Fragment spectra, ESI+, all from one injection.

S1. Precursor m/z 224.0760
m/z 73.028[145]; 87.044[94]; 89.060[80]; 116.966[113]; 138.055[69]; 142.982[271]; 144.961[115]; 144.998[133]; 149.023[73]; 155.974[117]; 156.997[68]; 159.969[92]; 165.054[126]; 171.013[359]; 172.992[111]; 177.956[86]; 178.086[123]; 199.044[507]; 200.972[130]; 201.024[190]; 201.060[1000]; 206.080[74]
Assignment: Low-mass fragments fit 89.060 C4H9O2+, 87.044 C4H7O2+, 73.028 C3H5O2+. Eluted at 0.4 min.

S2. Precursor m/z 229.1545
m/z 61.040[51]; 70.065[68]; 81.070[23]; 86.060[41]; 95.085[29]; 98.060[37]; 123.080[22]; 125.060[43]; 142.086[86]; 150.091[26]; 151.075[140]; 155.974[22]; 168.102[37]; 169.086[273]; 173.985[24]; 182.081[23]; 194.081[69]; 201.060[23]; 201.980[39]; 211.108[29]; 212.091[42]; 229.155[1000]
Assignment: Tentative composition C11H21N2O3+. Eluted at 0.4 min.
Peak formulas, by exact mass: 70.065: C4H8N+; 81.070: C6H9+; 86.060: C4H8NO+; 95.085: C7H11+; 98.060: C5H8NO+; 123.080: C8H11O+; 125.060: C7H9O2+; 142.086: C7H12NO2+; 150.091: C9H12NO+; 151.075: C9H11O2+; 168.102: C9H14NO2+; 169.086: C9H13O3+; 229.155: C11H21N2O3+ (precursor)

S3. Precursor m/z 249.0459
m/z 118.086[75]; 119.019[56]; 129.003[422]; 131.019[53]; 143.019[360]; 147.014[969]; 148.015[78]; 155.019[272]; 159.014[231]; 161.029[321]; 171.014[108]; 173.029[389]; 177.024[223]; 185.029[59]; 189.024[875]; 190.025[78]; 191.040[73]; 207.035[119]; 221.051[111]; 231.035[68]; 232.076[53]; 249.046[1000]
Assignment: Neutral losses: CO to 221.051, C2H2O to 207.035, C2H4O2 to 189.024. Eluted at 0.3 min.

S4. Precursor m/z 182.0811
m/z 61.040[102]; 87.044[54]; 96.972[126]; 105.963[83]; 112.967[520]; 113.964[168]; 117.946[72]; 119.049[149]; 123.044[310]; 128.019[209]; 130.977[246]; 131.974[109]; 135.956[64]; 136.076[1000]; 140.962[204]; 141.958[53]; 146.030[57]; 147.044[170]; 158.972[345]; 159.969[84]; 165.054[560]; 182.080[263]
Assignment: Tentatively Tyrosine, NC(Cc1ccc(O)cc1)C(=O)O (C9H11NO3, [M+H]+). Eluted at 0.3 min.
Candidates for C9H11NO3 [M+H]+, with the chance of each: Tyrosine, NC(Cc1ccc(O)cc1)C(=O)O 65%; not listed 35%
Peak formulas, by exact mass: 87.044: C4H7O2+; 119.049: C8H7O+; 123.044: C7H7O2+; 136.076: C8H10NO+; 147.044: C9H7O2+; 165.054: C9H9O3+; 182.080: C9H12NO3+ (precursor)

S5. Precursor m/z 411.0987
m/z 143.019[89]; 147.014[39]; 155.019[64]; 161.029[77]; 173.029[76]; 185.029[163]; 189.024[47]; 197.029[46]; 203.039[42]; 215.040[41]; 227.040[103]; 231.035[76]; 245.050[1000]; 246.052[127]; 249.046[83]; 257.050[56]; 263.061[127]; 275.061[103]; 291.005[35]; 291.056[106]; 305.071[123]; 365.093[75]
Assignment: Ranked ion formulas (unconfirmed): C12H19N4O12+, score 0.47. Eluted at 0.3 min.

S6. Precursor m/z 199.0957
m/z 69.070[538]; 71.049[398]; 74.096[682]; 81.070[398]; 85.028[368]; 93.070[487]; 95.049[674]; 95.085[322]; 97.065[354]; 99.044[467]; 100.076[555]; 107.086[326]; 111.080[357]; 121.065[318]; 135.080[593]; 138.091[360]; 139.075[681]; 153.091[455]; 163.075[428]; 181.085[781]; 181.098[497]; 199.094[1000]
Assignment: Neutral losses: H2O to 181.085, CH2O2 to 153.091, C2H4O2 to 139.075, CH2O2 + H2O to 135.080. Low-mass fragments fit 153.091 C9H13O2+, 139.075 C8H11O2+, 138.091 C8H12NO+, 135.080 C9H11O+, 121.065 C8H9O+, 111.080 C7H11O+, 107.086 C8H11+, 99.044 C5H7O2+, 97.065 C6H9O+, 95.085 C7H11+, 95.049 C6H7O+, 93.070 C7H9+, 85.028 C4H5O2+, 81.070 C6H9+, 71.049 C4H7O+, 69.070 C5H9+. Eluted at 0.4 min.

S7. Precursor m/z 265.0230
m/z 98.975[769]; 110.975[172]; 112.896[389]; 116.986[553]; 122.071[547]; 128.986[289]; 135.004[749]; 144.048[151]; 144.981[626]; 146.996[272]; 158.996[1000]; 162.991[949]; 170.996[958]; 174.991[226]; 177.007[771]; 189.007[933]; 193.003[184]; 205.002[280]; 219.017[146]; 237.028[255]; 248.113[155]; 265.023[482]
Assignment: Likely calcium adduct ion: CaC7H13O8+. Eluted at 0.3 min.

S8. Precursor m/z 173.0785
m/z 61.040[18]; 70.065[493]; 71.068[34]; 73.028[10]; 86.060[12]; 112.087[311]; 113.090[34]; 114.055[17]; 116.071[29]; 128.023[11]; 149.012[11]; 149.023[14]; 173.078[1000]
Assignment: Low-mass fragments fit 116.071 C5H10NO2+, 112.087 C5H10N3+, 70.065 C4H8N+. Possible markers: 70.065 (proline immonium). Eluted at 0.3 min.

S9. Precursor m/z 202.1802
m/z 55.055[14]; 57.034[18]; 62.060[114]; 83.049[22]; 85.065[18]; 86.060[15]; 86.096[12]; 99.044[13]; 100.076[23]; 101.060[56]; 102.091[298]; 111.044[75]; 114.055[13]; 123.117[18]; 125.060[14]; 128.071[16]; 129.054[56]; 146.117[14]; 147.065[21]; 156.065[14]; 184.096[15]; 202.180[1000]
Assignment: Tentatively 4-Hydroxy-1-(2-hydroxyethyl)-2,2,6,6-tetramethylpiperidine, CC1(C)CC(O)CC(C)(C)N1CCO (C11H23NO2, [M+H]+). Eluted at 0.4 min.
Candidates for C11H23NO2 [M+H]+, with the chance of each: 4-Hydroxy-1-(2-hydroxyethyl)-2,2,6,6-tetramethylpiperidine, CC1(C)CC(O)CC(C)(C)N1CCO 52%; 1-hydroxy-2,2,6-trimethyl-6-propylpiperidin-4-ol, CCCC1(C)CC(O)CC(C)(C)N1O 6%; 1-(2-hydroxyethyl)-2,2,5,5-tetramethylpiperidin-4-ol, CC1(C)CN(CCO)C(C)(C)CC1O 5%; 1-(methoxymethyl)-2,2,6,6-tetramethylpiperidin-4-ol, COCN1C(C)(C)CC(O)CC1(C)C 4%; not listed 33%
Peak formulas, by exact mass: 55.055: C4H7+; 57.034: C3H5O+; 62.060: C2H8NO+; 83.049: C5H7O+; 85.065: C5H9O+; 86.060: C4H8NO+; 86.096: C5H12N+; 99.044: C5H7O2+; 100.076: C5H10NO+; 101.060: C5H9O2+; 102.091: C5H12NO+; 123.117: C9H15+; 146.117: C7H16NO2+; 202.180: C11H24NO2+ (precursor)

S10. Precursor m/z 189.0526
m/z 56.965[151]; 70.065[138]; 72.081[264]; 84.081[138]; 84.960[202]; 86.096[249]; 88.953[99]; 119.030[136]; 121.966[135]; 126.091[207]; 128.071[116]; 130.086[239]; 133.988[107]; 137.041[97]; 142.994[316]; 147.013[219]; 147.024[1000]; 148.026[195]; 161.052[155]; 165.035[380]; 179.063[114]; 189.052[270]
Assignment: Low-mass fragments fit 84.081 C5H10N+, 72.081 C4H10N+, 70.065 C4H8N+. Eluted at 0.3 min.

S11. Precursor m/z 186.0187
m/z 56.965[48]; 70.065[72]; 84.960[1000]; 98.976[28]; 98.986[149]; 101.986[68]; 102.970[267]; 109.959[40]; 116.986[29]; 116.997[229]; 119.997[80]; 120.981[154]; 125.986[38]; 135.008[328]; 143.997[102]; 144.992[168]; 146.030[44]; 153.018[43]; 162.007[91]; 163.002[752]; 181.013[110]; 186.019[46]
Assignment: Likely calcium adduct ion: CaC4H8N3O3+. Eluted at 0.3 min.

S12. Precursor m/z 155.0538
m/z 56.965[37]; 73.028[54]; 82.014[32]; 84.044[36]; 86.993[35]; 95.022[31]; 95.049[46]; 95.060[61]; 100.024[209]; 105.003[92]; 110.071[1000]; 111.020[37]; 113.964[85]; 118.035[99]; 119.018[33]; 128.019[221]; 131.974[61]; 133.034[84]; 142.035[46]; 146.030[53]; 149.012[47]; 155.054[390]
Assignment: Tentative composition C3H8N4NaO2+. Much of the strong signal is not assigned to this ion. Eluted at 0.3 min.

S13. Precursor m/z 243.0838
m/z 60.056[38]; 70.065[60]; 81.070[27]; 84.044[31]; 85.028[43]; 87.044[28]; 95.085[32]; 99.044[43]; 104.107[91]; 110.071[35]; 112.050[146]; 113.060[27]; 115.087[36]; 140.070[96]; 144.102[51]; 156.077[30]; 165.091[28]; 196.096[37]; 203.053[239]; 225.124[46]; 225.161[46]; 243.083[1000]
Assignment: Low-mass fragments fit 140.070 C7H10NO2+, 113.060 C6H9O2+, 112.050 C4H6N3O+, 110.071 C5H8N3+, 99.044 C5H7O2+, 87.044 C4H7O2+, 85.028 C4H5O2+, 84.044 C4H6NO+, 81.070 C6H9+, 70.065 C4H8N+. Possible markers: 70.065 (proline immonium). Eluted at 0.3 min.

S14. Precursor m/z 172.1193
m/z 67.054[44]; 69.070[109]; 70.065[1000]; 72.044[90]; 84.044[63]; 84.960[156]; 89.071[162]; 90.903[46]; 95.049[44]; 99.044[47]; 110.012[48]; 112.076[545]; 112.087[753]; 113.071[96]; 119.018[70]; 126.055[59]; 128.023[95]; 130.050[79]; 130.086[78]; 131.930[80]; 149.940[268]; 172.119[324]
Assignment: Likely formula C6H13N5O ([M+H]+, ion C6H14N5O+). Eluted at 0.4 min.
Peak formulas, by exact mass: 70.065: C4H8N+; 72.044: C3H6NO+; 84.044: C4H6NO+; 89.071: C3H9N2O+; 112.087: C5H10N3+; 113.071: C5H9N2O+; 172.119: C6H14N5O+ (precursor)

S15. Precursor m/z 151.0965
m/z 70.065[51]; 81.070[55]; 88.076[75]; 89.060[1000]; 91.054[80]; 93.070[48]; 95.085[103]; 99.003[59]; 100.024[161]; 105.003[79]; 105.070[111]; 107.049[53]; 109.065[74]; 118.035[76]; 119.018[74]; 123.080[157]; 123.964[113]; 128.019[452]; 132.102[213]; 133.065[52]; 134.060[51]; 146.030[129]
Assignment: Tentatively Triethylene glycol, OCCOCCOCCO (C6H14O4, [M+H]+). Eluted at 0.4 min.

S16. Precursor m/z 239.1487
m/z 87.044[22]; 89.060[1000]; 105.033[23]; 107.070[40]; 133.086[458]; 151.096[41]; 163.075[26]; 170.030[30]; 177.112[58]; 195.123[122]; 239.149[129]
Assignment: [M+H]+ of C10H22O6, probably pentaethylene glycol, OCCOCCOCCOCCOCCO. Eluted at 0.3 min.
Candidates for C10H22O6 [M+H]+, with the chance of each: pentaethylene glycol, OCCOCCOCCOCCOCCO 89%; not listed 11%
Peak formulas, by exact mass: 89.060: C4H9O2+ from *CCOCCO; 107.070: C4H11O3+ from *OCCOCCO; 133.086: C6H13O3+ from *CCOCCOCCO; 151.096: C6H15O4+ from *OCCOCCOCCO; 177.112: C8H17O4+ from *CCOCCOCCOCCO; 195.123: C8H19O5+; 239.149: C10H23O6+ (precursor)

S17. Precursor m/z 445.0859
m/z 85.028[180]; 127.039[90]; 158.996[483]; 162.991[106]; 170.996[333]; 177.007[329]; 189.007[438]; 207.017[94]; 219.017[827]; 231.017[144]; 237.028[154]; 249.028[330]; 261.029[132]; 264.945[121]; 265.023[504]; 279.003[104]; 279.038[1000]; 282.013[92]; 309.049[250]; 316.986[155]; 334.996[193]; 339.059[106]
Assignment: Neutral losses: C6H12O6 to 265.023. Low-mass fragments fit 127.039 C6H7O3+, 85.028 C4H5O2+. Eluted at 0.3 min.

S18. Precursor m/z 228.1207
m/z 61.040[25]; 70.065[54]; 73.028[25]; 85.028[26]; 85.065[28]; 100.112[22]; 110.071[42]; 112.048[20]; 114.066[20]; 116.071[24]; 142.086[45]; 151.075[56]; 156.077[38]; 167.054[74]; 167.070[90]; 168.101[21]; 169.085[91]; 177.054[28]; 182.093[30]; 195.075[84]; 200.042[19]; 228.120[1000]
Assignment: Tentative composition C9H19NNaO4+. This ion alone may not settle the call. Eluted at 0.3 min.

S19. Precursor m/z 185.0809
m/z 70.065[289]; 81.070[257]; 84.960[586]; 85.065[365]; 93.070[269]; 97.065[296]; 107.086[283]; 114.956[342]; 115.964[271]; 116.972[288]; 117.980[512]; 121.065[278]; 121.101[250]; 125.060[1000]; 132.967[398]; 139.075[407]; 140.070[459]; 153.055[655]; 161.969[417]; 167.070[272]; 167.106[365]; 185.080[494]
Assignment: Neutral losses: CH4O to 153.055, CH2O2 to 139.075, C2H4O2 to 125.060, CH2O2 + H2O to 121.065. Low-mass fragments fit 153.055 C8H9O3+, 140.070 C7H10NO2+, 139.075 C8H11O2+, 125.060 C7H9O2+, 121.065 C8H9O+, 107.086 C8H11+, 97.065 C6H9O+, 93.070 C7H9+, 85.065 C5H9O+, 81.070 C6H9+. Eluted at 0.4 min.

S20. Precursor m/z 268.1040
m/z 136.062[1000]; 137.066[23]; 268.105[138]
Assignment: [M+H]+ of C10H13N5O4; a weak lead is Adenosine, Nc1ncnc2c1ncn2C1OC(CO)C(O)C1O or something close to it. Eluted at 0.3 min.
Candidates for C10H13N5O4 [M+H]+, with the chance of each: Adenosine, Nc1ncnc2c1ncn2C1OC(CO)C(O)C1O 36%; 2-(hydroxymethyl)-5-(2-imino-1H-purin-9-yl)oxolane-3,4-diol, N=c1nc2c(c[nH]1)ncn2C1OC(CO)C(O)C1O 5%; not listed 59%
Peak formulas, by exact mass: 136.062: C5H6N5+; 268.105: C10H14N5O4+ (precursor)

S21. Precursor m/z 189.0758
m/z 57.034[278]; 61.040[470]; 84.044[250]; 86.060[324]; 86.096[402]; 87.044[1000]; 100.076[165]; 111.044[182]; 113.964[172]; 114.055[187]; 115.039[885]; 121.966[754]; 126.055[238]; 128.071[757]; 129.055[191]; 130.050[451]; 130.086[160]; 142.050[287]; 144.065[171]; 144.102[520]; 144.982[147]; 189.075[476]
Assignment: Neutral losses: C2H4O2 to 129.055, C5H8O4 to 57.034. Low-mass fragments fit 144.065 C6H10NO3+, 142.050 C6H8NO3+, 130.050 C5H8NO3+, 129.055 C6H9O3+, 128.071 C6H10NO2+, 126.055 C6H8NO2+, 115.039 C5H7O3+, 114.055 C5H8NO2+, 111.044 C6H7O2+, 87.044 C4H7O2+, 86.060 C4H8NO+, 84.044 C4H6NO+, 57.034 C3H5O+. Possible markers: 84.044 (glutamate or glutamine fragment). Eluted at 0.4 min.

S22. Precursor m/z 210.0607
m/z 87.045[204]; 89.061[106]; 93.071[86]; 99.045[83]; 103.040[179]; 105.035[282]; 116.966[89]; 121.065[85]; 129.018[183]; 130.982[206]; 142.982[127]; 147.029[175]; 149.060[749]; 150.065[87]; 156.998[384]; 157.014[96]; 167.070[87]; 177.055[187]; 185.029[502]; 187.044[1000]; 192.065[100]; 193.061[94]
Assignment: Likely formula C6H8O7 ([M+NH4]+, ion C6H12NO7+). Much of the strong signal is not assigned to this ion. Eluted at 0.4 min.

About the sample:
Acquired on: Q Exactive
Run type: pooled QC
Method: C18 positive ESI Q Exactive Plus
Study: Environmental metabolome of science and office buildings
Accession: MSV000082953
